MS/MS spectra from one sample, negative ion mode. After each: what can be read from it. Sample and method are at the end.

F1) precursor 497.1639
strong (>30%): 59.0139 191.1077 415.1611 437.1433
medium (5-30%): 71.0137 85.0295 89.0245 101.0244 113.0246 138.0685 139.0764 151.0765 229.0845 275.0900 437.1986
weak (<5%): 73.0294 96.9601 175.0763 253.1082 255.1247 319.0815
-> Neutral losses: C2H4O2 to 437.1433. Fragments with one fitting formula: 151.0765 C9H11O2-, 139.0764 C8H11O2-, 113.0246 C5H5O3-, 101.0244 C4H5O3-, 89.0245 C3H5O3-, 85.0295 C4H5O2-, 71.0137 C3H3O2-, 59.0139 C2H3O2-. Possible markers: 113.0246 (hexuronic acid or hexose fragment), 89.0245 (lactate). Energy setting: 27.5.

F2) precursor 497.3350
strong (>30%): 451.3296 [C24H43N4O4- loss of CH2O2]
medium (5-30%): 83.0503 [C5H7O-] 225.1608 [C12H21N2O2-] 433.3192 [C24H41N4O3- loss of CH2O2 + H2O] 497.3373 [C25H45N4O6- (precursor)]
-> Best ion formula, uncertain: C25H45N4O6-. Energy setting: 27.5.

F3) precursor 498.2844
strong (>30%): 199.1704 [C12H23O2-] 424.2473 [C19H39NO7P- loss of C3H6O2]
medium (5-30%): 59.0139 [C2H3O2-] 78.9590 [O3P-] 224.0689 [C7H15NO5P-]
-> Composition C22H45NO9P-; not identified further. Energy setting: 27.5.

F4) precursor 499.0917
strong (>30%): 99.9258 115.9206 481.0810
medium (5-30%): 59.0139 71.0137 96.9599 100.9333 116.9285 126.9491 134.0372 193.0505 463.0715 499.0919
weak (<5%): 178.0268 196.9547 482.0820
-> Neutral losses: H2O to 481.0810. Fragments with one fitting formula: 71.0137 C3H3O2-, 59.0139 C2H3O2-. Energy setting: 27.5.

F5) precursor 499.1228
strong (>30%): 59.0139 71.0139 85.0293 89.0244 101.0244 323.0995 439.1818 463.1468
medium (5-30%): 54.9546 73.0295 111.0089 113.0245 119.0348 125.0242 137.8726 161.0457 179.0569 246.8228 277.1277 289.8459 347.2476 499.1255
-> Neutral losses: HCl to 463.1468. Fragments with one fitting formula: 161.0457 C6H9O5-, 125.0242 C6H5O3-, 119.0348 C4H7O4-, 113.0245 C5H5O3-, 111.0089 C5H3O3-, 101.0244 C4H5O3-, 89.0244 C3H5O3-, 85.0293 C4H5O2-, 73.0295 C3H5O2-, 71.0139 C3H3O2-, 59.0139 C2H3O2-. Possible markers: 113.0245 (hexuronic acid or hexose fragment), 89.0244 (lactate). Energy setting: 27.5.

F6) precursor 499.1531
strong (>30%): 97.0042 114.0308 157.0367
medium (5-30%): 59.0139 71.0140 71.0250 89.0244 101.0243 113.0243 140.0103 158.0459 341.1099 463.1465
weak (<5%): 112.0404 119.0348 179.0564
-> Formula candidates: C16H27N4O14- 0.52. Under C16H27N4O14-: fragment formulas: 341.1099 C13H17N4O7-, 158.0459 C6H8NO4-, 157.0367 C4H5N4O3-, 140.0103 C4H2N3O3-, 119.0348 C4H7O4-, 114.0308 C3H4N3O2-, 113.0243 C5H5O3-, 112.0404 C5H6NO2-, 101.0243 C4H5O3-, 97.0042 C3HN2O2-, 89.0244 C3H5O3-, 71.0250 C2H3N2O-, 71.0140 C3H3O2-, 59.0139 C2H3O2-. Energy setting: 27.5.

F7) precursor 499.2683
strong (>30%): 152.9958 [C3H6O5P-] 271.2279 [C16H31O3-] 499.2679 [C22H44O10P- (precursor)]
medium (5-30%): 78.9589 [O3P-] 99.0814 [C6H11O-] 155.1439 [C10H19O-] 225.2222 [C15H29O-]
-> Tentatively the lipid LPG 16:0;O (C22H45O10P, [M-H]-). Energy setting: 27.5.

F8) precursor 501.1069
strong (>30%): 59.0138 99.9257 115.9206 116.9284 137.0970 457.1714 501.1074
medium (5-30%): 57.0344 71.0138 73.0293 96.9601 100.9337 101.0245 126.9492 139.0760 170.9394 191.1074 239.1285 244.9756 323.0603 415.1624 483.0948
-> Neutral losses: H2O to 483.0948. Fragments with one fitting formula: 137.0970 C9H13O-, 101.0245 C4H5O3-, 73.0293 C3H5O2-, 71.0138 C3H3O2-, 59.0138 C2H3O2-, 57.0344 C3H5O-. Energy setting: 27.5.

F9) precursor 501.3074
strong (>30%): 57.0346 [C3H5O-] 99.0451 [C5H7O2-]
medium (5-30%): 59.0139 [C2H3O2-] 101.0244 [C4H5O3-] 357.2651 [C20H37O5-] 501.3071 [C26H45O9- (precursor)]
weak (<5%): 213.1859
-> C26H45O9-; most likely C26H46O9 as [M-H]-. No structure assigned. Energy setting: 27.5.

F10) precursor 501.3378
strong (>30%): 163.1129 [C11H15O-] 501.3382 [C34H45O3- (precursor)]
medium (5-30%): 149.0972 [C10H13O-] 325.2175 [C22H29O2-] 337.2176 [C23H29O2-]
-> [M-H]- of C34H46O3; a weak lead is Cc1cc(Cc2cc(C(C)(C)C)cc(Cc3cc(C)cc(C(C)(C)C)c3O)c2O)c(O)c(C(C)(C)C)c1 or something close to it. Energy setting: 27.5.
Candidates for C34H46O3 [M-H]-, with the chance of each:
  Cc1cc(Cc2cc(C(C)(C)C)cc(Cc3cc(C)cc(C(C)(C)C)c3O)c2O)c(O)c(C(C)(C)C)c1 (42%)
  Cc1cc(C(C)(C)C)cc(Cc2cc(C(C)(C)C)cc(Cc3cc(C(C)(C)C)cc(C)c3O)c2O)c1O (29%)
  Cc1cc(Cc2ccc(C(C)(C)C)c(Cc3cc(C)cc(C(C)(C)C)c3O)c2O)c(O)c(C(C)(C)C)c1 (4%)
  something else (25%)

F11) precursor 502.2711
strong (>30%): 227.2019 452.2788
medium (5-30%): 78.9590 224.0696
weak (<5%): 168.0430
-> Formula candidates: C21H46NO8P2- 0.22. Energy setting: 27.5.

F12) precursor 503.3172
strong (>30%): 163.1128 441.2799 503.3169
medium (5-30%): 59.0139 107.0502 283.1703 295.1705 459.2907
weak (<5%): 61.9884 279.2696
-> Formula candidates: C33H43O4- 0.88. If right, neutral C33H44O4, [M-H]-. Under C33H43O4-: fragment formulas: 459.2907 C31H39O3-, 441.2799 C31H37O2-, 295.1705 C20H23O2-, 283.1703 C19H23O2-, 163.1128 C11H15O-, 107.0502 C7H7O-, 59.0139 C2H3O2-. Energy setting: 27.5.

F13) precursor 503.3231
strong (>30%): 57.0345 [C3H5O-] 99.0451 [C5H7O2-]
medium (5-30%): 59.0138 [C2H3O2-] 101.0242 [C4H5O3-] 359.2802 [C20H39O5-] 503.3235 [C26H47O9- (precursor)]
-> C26H47O9-; most likely C26H48O9 as [M-H]-. No structure assigned. Energy setting: 27.5.

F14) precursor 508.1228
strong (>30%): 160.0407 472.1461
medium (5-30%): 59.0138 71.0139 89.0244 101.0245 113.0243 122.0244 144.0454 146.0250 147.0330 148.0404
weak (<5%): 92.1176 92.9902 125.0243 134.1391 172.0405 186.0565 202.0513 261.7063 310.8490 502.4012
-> Neutral losses: HCl to 472.1461. Fragments with one fitting formula: 113.0243 C5H5O3-, 101.0245 C4H5O3-, 89.0244 C3H5O3-, 71.0139 C3H3O2-, 59.0138 C2H3O2-. Possible markers: 89.0244 (lactate). Formula candidates: C20H27ClNO12- 0.18. Energy setting: 27.5.

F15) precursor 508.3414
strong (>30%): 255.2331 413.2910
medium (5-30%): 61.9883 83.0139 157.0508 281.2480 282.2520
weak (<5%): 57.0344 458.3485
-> Formula candidates: C25H51NO7P- 0.79. Under C25H51NO7P-: fragment formulas: 281.2480 C18H33O2-, 255.2331 C16H31O2-, 157.0508 C7H9O4-, 83.0139 C4H3O2-. Energy setting: 27.5.

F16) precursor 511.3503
strong (>30%): 59.0139 [C2H3O2-] 451.3292 [C24H43N4O4- loss of C2H4O2]
medium (5-30%): 83.0503 [C5H7O-] 225.1609 [C12H21N2O2-] 433.3185 [C24H41N4O3- loss of C2H6O3]
weak (<5%): 81.0345 [C5H5O-] 224.1771
-> Best ion formula, uncertain: C26H47N4O6-. Class: Lactams. Energy setting: 27.5.

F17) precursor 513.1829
strong (>30%): 101.0607 [C5H9O2-] 513.1826 [C20H33O15- (precursor)]
medium (5-30%): 59.0138 [C2H3O2-] 71.0138 [C3H3O2-] 72.9929 [C2HO3-] 75.0087 [C2H3O3-] 85.0295 [C4H5O2-] 87.0087 [C3H3O3-] 89.0243 [C3H5O3-] 95.0137 [C5H3O2-] 99.0086 [C4H3O3-] 101.0242 [C4H5O3-] 113.0245 [C5H5O3-]
weak (<5%): 57.0344 [C3H5O-] 131.0711 [C6H11O3-]
-> Best ion formula, uncertain: C20H33O15-. Energy setting: 27.5.

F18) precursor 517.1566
strong (>30%): 160.0166 175.0400 [C10H7O3-]
medium (5-30%): 59.0139 [C2H3O2-] 71.0138 [C3H3O2-] 89.0244 [C3H5O3-] 101.0245 [C4H5O3-] 131.0714 [C6H11O3-] 132.0218 134.0374 [C8H6O2-•] 134.0473 193.0507 [C10H9O4-] 517.1569 [C22H29O14- (precursor)]
weak (<5%): 113.0244 [C5H5O3-] 119.0349 341.1103
-> [M-H]- of C22H30O14; a weak lead is COc1cc(C=CC(=O)OCC2OC(CO)(OC3OC(CO)C(O)C(O)C3O)C(O)C2O)ccc1O or something close to it. Energy setting: 27.5.
Candidates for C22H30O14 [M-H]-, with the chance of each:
  Arillatose B, COc1cc(C=CC(=O)OCC2OC(OC3(CO)OC(CO)C(O)C3O)C(O)C(O)C2O)ccc1O (16%)
  COc1cc(C=CC(=O)OCC2OC(CO)(OC3OC(CO)C(O)C(O)C3O)C(O)C2O)ccc1O (7%)
  something else (77%)

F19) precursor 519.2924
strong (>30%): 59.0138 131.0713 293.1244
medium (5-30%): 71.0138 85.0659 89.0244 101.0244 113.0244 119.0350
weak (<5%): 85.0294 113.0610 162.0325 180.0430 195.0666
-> Fragments with one fitting formula: 131.0713 C6H11O3-, 119.0350 C4H7O4-, 113.0244 C5H5O3-, 101.0244 C4H5O3-, 89.0244 C3H5O3-, 85.0659 C5H9O-, 71.0138 C3H3O2-, 59.0138 C2H3O2-. Possible markers: 89.0244 (lactate). Energy setting: 27.5.

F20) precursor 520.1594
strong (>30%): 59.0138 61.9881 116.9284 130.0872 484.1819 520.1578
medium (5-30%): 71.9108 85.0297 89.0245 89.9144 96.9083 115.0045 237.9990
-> Neutral losses: HCl to 484.1819. Fragments with one fitting formula: 130.0872 C6H12NO2-, 89.0245 C3H5O3-, 85.0297 C4H5O2-, 59.0138 C2H3O2-. Possible markers: 89.0245 (lactate). Energy setting: 27.5.

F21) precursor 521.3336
strong (>30%): 57.0345 [C3H5O-] 59.0139 [C2H3O2-] 99.0451 [C5H7O2-] 377.2908 [C20H41O6-] 521.3350 [C26H49O10- (precursor)]
medium (5-30%): 73.0295 [C3H5O2-] 85.0295 [C4H5O2-] 101.0245 [C4H5O3-] 125.0243 [C6H5O3-] 161.0458 [C6H9O5-] 185.1549 [C11H21O2-] 315.2536 [C18H35O4-] 359.2798 [C20H39O5-]
weak (<5%): 116.9288 137.0971 213.1853 [C13H25O2-]
-> Best ion formula, uncertain: C26H49O10-. Energy setting: 27.5.
Candidates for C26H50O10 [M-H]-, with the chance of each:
  polysorbate 20, CCCCCCCCCCCC(=O)OCCOCC(OCCO)C1OCC(OCCO)C1OCCO (29%)
  something else (71%)

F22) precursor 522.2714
strong (>30%): 61.9884 161.0244 [C9H5O3-] 459.2751
medium (5-30%): 133.0296 [C8H5O2-] 135.0452 [C8H7O2-] 297.2439 [C18H33O3-]
weak (<5%): 137.0243
-> Best ion formula, uncertain: C27H40NO9-. Energy setting: 27.5.

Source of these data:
Source given for the study: Triticum aestivum
Mass spectrometer: Q Exactive
Dataset: Reference metabolome of Triticum aestivum, several tissues, redundant spectra removed
